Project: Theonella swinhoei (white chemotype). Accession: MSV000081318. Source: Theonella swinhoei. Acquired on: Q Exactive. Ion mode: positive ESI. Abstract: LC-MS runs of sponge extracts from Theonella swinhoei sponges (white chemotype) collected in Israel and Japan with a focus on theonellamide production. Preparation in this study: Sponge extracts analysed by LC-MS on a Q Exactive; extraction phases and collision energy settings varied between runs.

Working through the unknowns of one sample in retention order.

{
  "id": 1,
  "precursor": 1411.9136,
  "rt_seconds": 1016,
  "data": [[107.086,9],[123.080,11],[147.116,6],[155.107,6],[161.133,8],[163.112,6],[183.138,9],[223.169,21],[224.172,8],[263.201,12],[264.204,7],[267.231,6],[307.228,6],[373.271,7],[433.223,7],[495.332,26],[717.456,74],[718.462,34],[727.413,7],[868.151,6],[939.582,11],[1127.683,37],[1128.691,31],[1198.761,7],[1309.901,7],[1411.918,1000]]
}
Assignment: Ion formula probably C78H132NaO20+.

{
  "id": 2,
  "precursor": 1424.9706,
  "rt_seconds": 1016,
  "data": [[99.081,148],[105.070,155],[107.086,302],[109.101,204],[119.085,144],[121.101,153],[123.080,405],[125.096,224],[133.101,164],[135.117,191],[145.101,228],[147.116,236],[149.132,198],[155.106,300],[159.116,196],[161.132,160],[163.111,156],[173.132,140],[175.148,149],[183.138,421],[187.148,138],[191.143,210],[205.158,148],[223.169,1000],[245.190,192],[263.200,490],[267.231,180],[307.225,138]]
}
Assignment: Low-mass fragments fit 119.085 C9H11+, 109.101 C8H13+, 107.086 C8H11+, 105.070 C8H9+, 99.081 C6H11O+. No confident formula. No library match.

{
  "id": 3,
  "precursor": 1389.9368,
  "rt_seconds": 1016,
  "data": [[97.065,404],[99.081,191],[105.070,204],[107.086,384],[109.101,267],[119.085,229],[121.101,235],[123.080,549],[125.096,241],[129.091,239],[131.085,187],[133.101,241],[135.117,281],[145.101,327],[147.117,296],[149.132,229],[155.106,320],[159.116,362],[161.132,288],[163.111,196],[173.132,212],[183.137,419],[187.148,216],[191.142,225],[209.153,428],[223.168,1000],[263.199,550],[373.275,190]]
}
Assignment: Ion formula probably C78H133O20+. A better scan would help confirm this.

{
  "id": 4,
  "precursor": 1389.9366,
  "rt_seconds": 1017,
  "data": [[97.065,347,"C6H9O+"],[99.081,185,"C6H11O+"],[105.070,242,"C8H9+"],[107.086,298,"C8H11+"],[109.101,186,"C8H13+"],[119.085,242,"C9H11+"],[121.102,247],[123.080,563],[125.096,310],[129.091,264],[133.101,228],[135.117,349],[145.101,328],[147.117,293],[149.132,272],[155.106,385],[159.116,280],[161.133,258],[163.111,211],[173.132,207],[175.148,267],[183.138,436],[187.147,182],[191.142,221],[205.159,189],[209.153,499],[223.169,1000],[263.200,592]]
}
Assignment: Ion formula probably C78H133O20+. Confidence 0.81.

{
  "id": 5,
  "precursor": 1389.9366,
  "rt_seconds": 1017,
  "data": [[97.065,310,"C6H9O+"],[105.070,182,"C8H9+"],[107.086,244,"C8H11+"],[109.101,173,"C8H13+"],[119.085,210,"C9H11+"],[121.101,234],[123.080,503],[125.096,285],[129.091,207],[133.101,229],[135.117,229],[145.101,240],[147.116,313],[149.132,220],[155.106,363],[159.116,219],[161.132,192],[165.127,169],[173.132,202],[175.147,212],[181.122,165],[183.137,323],[187.148,211],[191.143,186],[209.153,252],[223.169,1000],[245.190,197],[263.200,491]]
}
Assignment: Ion formula probably C78H133O20+. Confidence 0.81.

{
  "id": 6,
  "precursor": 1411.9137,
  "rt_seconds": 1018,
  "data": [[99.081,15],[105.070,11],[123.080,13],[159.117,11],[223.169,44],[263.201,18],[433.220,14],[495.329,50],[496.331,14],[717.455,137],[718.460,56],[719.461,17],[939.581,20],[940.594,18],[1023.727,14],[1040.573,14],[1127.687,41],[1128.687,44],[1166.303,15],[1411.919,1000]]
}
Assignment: Ion formula probably C78H132NaO20+. A better scan would help confirm this.

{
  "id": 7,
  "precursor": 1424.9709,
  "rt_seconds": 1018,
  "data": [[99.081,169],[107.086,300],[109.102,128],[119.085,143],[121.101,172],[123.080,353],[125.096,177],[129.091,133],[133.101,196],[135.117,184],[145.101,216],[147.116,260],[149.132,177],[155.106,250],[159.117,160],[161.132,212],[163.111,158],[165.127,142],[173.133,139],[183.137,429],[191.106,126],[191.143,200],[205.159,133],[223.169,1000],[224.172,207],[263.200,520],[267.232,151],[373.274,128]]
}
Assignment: Low-mass fragments fit 119.085 C9H11+, 109.102 C8H13+, 107.086 C8H11+, 99.081 C6H11O+. No confident formula. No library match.

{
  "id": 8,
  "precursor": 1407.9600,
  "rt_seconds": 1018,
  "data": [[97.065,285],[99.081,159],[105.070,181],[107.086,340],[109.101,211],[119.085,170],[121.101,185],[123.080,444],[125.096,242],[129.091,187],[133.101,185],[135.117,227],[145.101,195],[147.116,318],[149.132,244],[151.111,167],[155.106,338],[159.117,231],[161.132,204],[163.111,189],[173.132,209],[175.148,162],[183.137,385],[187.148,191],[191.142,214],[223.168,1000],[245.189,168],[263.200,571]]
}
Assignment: Low-mass fragments fit 119.085 C9H11+, 109.101 C8H13+, 107.086 C8H11+, 105.070 C8H9+, 99.081 C6H11O+, 97.065 C6H9O+. No confident formula. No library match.

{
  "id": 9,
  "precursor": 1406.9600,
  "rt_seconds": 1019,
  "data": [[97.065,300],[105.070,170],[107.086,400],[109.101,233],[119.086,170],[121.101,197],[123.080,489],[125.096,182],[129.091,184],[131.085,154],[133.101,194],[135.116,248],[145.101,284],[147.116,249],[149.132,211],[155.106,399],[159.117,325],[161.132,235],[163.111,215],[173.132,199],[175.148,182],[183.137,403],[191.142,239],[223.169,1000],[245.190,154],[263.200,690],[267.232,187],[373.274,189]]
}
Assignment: Ion formula probably C78H136NO20+.

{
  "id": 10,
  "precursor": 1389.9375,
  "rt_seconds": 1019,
  "data": [[97.065,271,"C6H9O+"],[99.081,190,"C6H11O+"],[105.070,176,"C8H9+"],[107.086,396,"C8H11+"],[109.101,258,"C8H13+"],[119.086,279,"C9H11+"],[121.101,284],[123.081,438],[125.096,247],[129.091,214],[133.101,187],[135.117,209],[145.101,361],[147.116,308],[149.132,268],[155.106,312],[159.116,284],[161.132,226],[163.111,186],[165.127,206,"C11H17O+"],[173.132,262],[175.148,204],[183.137,386],[187.148,185],[191.143,230],[219.173,172],[223.169,1000],[263.200,452]]
}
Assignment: Ion formula probably C78H133O20+. Confidence 0.81.

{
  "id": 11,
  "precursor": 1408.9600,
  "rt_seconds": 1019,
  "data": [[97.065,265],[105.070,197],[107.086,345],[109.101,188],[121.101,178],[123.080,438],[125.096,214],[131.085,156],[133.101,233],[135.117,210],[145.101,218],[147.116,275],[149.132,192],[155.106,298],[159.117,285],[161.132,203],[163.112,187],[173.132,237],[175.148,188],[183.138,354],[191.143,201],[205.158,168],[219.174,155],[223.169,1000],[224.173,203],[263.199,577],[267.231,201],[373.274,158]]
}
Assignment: Low-mass fragments fit 109.101 C8H13+, 107.086 C8H11+, 105.070 C8H9+. No confident formula. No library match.

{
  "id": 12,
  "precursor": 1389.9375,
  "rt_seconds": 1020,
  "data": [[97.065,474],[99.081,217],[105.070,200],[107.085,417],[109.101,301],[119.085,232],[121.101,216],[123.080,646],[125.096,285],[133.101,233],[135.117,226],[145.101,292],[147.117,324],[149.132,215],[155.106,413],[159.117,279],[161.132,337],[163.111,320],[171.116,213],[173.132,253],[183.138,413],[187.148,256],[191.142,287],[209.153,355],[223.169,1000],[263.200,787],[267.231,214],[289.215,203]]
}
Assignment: Ion formula probably C78H133O20+. A better scan would help confirm this.

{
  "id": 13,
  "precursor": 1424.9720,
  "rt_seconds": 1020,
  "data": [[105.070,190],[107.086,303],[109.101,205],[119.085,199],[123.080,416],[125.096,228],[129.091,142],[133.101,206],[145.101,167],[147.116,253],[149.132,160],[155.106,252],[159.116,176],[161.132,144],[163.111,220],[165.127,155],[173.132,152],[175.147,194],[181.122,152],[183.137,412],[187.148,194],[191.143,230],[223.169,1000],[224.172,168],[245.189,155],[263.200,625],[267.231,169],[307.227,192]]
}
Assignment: Low-mass fragments fit 119.085 C9H11+, 109.101 C8H13+, 107.086 C8H11+, 105.070 C8H9+. No confident formula. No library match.

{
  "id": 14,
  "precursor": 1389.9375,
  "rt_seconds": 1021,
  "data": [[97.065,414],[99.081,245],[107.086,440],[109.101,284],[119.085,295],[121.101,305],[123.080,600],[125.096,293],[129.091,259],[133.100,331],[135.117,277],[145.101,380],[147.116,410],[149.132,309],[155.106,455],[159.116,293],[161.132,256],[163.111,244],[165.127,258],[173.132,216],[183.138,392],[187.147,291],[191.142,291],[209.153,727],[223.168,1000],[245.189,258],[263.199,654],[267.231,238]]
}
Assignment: Ion formula probably C78H133O20+.

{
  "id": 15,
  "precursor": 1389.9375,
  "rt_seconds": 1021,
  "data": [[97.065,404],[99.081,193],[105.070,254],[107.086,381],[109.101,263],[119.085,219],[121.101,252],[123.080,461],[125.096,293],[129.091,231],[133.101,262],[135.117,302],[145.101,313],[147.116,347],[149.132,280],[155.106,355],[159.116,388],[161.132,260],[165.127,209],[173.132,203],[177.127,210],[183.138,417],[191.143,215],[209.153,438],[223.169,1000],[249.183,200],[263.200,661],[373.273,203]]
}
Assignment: Ion formula probably C78H133O20+.

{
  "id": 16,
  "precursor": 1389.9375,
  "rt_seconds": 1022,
  "data": [[97.065,321,"C6H9O+"],[99.081,186,"C6H11O+"],[105.070,215,"C8H9+"],[107.086,383,"C8H11+"],[109.101,239,"C8H13+"],[121.101,193],[123.080,514],[125.096,181],[133.101,255],[135.117,319],[145.101,271],[147.117,298],[149.132,301],[155.107,271],[159.117,297],[161.132,241],[165.127,208],[171.116,190],[173.132,214],[183.138,399],[187.148,197],[191.143,184],[209.153,383],[223.168,1000],[224.172,187],[263.200,509],[264.203,199],[267.231,235]]
}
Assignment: Ion formula probably C78H133O20+. Confidence 0.81.

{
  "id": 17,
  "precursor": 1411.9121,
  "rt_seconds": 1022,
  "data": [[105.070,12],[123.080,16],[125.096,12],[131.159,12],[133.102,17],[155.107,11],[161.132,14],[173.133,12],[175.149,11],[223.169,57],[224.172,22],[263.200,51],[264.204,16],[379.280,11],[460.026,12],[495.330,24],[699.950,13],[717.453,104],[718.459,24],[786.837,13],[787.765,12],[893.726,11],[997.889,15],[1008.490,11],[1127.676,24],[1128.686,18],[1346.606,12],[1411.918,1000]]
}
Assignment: Ion formula probably C78H132NaO20+. This ion alone may not settle the call.

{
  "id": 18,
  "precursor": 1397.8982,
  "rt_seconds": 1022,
  "data": [[97.065,14,"C6H9O+"],[107.085,12,"C8H11+"],[108.091,9],[123.081,21],[139.075,13,"C8H11O2+"],[145.100,13],[149.132,15],[163.112,11],[171.117,9,"C13H15+"],[175.147,11],[183.137,14],[205.122,9,"C13H17O2+"],[205.159,11],[223.169,46],[224.173,12],[263.201,38],[495.330,15,"C26H48NaO7+"],[523.367,10],[675.387,12],[703.439,39],[704.443,14],[717.453,36],[1113.672,13],[1368.194,12],[1397.902,1000,"C77H130NaO20+ (precursor)"]]
}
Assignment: [M+Na]+ of C77H130O20; a weak lead is swinholide B, COC1CC(C)OC(CCC(C)C(O)C(C)C2OC(=O)C=CC(C)=CCC(O)CC3C=CCC(CC(OC)C(C)C(O)CC(O)C(C)C(C(C)C(O)C(C)CCC4CC(OC)CC(C)O4)OC(=O)C=CC(C)=CCC(O)CC4C=CCC(CC(OC)CC(O)CC(O)C2C)O4)O3)C1 or something close to it. A better scan would help confirm this. Confidence 0.50.

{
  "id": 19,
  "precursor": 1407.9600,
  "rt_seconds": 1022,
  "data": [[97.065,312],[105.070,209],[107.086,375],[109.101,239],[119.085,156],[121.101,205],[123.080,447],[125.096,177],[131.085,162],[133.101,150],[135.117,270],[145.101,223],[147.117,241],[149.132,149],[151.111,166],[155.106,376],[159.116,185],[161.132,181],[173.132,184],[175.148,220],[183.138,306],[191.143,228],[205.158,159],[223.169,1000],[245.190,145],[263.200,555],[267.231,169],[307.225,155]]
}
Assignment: Low-mass fragments fit 119.085 C9H11+, 109.101 C8H13+, 107.086 C8H11+, 105.070 C8H9+, 97.065 C6H9O+. No confident formula. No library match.
